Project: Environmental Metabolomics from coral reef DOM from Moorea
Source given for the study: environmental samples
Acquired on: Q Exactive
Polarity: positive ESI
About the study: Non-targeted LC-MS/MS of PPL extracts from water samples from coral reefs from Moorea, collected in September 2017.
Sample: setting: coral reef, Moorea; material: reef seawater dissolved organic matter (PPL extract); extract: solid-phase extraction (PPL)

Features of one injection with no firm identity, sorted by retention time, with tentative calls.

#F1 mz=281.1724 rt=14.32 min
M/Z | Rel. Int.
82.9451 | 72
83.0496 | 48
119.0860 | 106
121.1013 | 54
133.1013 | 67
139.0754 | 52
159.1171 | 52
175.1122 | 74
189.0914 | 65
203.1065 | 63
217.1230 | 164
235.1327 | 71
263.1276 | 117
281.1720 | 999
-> The ion is C14H26NaO4+. This ion alone may not settle the call.

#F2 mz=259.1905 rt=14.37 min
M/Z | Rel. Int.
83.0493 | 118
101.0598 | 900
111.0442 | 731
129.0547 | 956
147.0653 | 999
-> Fragment formulas: 147.0653 C6H11O4+, 129.0547 C6H9O3+, 111.0442 C6H7O2+, 101.0598 C5H9O2+. [M+H]+ of C14H26O4; probably Mono(2-ethylhexyl) adipate, CCCCC(CC)COC(=O)CCCCC(=O)O or a near isomer.
Structure candidates for C14H26O4 [M+H]+, most likely first: Mono(2-ethylhexyl) adipate, CCCCC(CC)COC(=O)CCCCC(=O)O (0.26) | Diisobutyl adipate, CC(C)COC(=O)CCCCC(=O)OCC(C)C (0.04) | not listed (0.70)

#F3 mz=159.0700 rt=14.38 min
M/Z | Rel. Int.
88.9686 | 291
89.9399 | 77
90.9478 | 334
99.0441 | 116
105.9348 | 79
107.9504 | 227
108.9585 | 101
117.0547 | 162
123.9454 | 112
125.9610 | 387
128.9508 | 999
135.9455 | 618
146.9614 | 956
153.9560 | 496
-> Reads as inorganic or metal-containing ion. A better scan would help confirm this.

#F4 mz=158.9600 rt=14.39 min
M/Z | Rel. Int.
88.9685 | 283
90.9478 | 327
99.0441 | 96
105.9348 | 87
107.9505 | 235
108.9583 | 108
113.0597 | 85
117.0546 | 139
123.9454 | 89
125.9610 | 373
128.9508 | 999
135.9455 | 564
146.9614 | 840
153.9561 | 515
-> Reads as inorganic or metal-containing ion.

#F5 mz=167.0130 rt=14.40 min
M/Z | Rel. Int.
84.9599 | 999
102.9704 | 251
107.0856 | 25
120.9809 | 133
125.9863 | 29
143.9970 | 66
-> Reads as inorganic or metal-containing ion.

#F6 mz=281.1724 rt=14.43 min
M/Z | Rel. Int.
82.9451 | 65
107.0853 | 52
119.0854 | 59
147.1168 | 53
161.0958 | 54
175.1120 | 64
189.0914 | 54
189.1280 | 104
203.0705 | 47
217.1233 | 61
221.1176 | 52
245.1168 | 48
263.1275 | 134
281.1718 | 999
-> The ion is C14H26NaO4+. This ion alone may not settle the call.

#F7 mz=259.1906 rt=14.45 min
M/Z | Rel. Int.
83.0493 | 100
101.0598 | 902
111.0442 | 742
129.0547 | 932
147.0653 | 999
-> [M+H]+ of C14H26O4; probably Mono(2-ethylhexyl) adipate, CCCCC(CC)COC(=O)CCCCC(=O)O or a near isomer. Likely class: Fatty Acyls.
Structure candidates for C14H26O4 [M+H]+, most likely first: Mono(2-ethylhexyl) adipate, CCCCC(CC)COC(=O)CCCCC(=O)O (0.26) | Diisobutyl adipate, CC(C)COC(=O)CCCCC(=O)OCC(C)C (0.04) | not listed (0.70)

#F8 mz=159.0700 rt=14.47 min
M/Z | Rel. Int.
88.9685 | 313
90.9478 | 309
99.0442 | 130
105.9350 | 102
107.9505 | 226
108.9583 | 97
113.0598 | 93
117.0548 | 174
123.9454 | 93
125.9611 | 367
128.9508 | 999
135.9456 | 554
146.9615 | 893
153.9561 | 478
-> Reads as inorganic or metal-containing ion. A better scan would help confirm this.

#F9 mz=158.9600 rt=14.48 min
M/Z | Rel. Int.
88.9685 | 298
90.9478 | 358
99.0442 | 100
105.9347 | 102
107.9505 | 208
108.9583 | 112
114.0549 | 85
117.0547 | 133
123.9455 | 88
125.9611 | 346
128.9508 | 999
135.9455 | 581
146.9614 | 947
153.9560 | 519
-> Reads as inorganic or metal-containing ion.

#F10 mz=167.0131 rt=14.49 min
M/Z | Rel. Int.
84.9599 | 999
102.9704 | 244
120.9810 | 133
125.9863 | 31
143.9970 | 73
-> Reads as inorganic or metal-containing ion.

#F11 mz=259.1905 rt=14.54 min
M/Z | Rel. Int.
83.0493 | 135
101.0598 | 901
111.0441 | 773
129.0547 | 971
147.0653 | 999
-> Peaks explained: 147.0653 C6H11O4+, 129.0547 C6H9O3+. [M+H]+ of C14H26O4; probably Mono(2-ethylhexyl) adipate, CCCCC(CC)COC(=O)CCCCC(=O)O or a near isomer.
Structure candidates for C14H26O4 [M+H]+, most likely first: Mono(2-ethylhexyl) adipate, CCCCC(CC)COC(=O)CCCCC(=O)O (0.26) | Diisobutyl adipate, CC(C)COC(=O)CCCCC(=O)OCC(C)C (0.04) | not listed (0.70)

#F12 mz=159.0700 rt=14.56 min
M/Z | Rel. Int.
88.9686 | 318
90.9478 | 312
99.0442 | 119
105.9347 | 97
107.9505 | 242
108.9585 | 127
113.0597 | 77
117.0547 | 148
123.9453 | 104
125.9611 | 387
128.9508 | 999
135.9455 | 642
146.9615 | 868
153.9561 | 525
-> Reads as inorganic or metal-containing ion. A better scan would help confirm this.

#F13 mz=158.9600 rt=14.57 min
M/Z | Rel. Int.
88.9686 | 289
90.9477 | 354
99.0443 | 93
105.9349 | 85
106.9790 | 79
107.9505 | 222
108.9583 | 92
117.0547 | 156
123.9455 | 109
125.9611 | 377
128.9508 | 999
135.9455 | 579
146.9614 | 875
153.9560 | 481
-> Reads as inorganic or metal-containing ion.

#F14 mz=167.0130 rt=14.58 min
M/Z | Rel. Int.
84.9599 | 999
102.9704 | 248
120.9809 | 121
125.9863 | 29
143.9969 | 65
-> Reads as inorganic or metal-containing ion.

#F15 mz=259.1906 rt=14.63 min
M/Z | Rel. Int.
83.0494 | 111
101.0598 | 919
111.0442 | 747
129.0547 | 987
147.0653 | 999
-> [M+H]+ of C14H26O4; probably Mono(2-ethylhexyl) adipate, CCCCC(CC)COC(=O)CCCCC(=O)O or a near isomer.
Structure candidates for C14H26O4 [M+H]+, most likely first: Mono(2-ethylhexyl) adipate, CCCCC(CC)COC(=O)CCCCC(=O)O (0.26) | Diisobutyl adipate, CC(C)COC(=O)CCCCC(=O)OCC(C)C (0.04) | not listed (0.70)
